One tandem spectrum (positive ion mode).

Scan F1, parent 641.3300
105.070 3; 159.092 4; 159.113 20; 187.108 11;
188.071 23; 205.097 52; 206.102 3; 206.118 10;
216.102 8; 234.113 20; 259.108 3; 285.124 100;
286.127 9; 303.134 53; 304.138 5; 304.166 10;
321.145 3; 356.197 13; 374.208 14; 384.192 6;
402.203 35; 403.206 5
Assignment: Fragments with one fitting formula: 159.113 C7H15N2O2+. Formula candidates: C32H45N6O8+ 0.16. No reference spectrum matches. Retention time: 5.0 min.

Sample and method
Organism: Streptomyces sp.
Mass spectrometer: Q Exactive
Run details: material: culture extract; extract: methanol; method: C18 reversed phase, positive mode DDA, Q Exactive; time: 14 days; medium: ISP-2 agar
Data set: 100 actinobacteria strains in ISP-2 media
